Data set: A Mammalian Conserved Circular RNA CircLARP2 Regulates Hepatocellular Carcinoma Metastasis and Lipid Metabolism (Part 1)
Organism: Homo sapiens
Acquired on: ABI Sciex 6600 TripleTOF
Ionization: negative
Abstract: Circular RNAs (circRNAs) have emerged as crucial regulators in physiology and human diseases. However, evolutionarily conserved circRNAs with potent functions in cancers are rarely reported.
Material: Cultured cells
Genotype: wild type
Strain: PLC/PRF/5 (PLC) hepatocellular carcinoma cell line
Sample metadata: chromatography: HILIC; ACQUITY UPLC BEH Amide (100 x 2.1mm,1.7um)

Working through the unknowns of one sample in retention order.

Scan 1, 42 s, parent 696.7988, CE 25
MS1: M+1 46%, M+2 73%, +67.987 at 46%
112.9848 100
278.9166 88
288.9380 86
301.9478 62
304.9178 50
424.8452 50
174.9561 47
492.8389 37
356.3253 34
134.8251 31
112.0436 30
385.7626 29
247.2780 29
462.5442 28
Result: Likely inorganic or metal-containing ion. Confidence 0.80.

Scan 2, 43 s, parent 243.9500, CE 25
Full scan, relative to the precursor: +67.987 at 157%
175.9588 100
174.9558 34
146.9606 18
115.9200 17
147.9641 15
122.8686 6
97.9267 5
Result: Likely inorganic or metal-containing ion. Confidence 0.80.

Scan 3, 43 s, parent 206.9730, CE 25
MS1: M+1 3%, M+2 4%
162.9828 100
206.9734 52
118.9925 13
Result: Likely inorganic or metal-containing ion. This scan alone may not settle the call. Confidence 0.78.

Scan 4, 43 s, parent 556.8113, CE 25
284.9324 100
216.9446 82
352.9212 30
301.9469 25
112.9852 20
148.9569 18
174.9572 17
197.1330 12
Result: Likely inorganic or metal-containing ion. Confidence 0.80. The spectrum may be mixed.

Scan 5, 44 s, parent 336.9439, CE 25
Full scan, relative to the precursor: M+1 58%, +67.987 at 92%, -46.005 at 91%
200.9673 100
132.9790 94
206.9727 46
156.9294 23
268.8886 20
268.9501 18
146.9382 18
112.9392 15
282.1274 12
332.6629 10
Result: Likely inorganic or metal-containing ion. Confidence 0.80.

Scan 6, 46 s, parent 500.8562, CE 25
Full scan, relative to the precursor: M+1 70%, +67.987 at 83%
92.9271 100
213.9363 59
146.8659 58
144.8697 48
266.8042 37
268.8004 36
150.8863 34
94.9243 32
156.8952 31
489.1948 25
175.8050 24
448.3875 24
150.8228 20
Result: Likely inorganic or metal-containing ion. Confidence 0.65.

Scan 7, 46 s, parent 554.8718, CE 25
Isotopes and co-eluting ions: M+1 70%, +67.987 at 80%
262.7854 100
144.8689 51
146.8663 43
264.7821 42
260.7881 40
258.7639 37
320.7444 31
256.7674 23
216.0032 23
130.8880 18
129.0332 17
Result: Likely inorganic or metal-containing ion. Confidence 0.65.

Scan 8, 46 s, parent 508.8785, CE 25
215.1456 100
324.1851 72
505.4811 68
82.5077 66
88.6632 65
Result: Tentative composition C15H7BrClO13-. Some main peaks are unassigned, so the spectrum may be mixed.
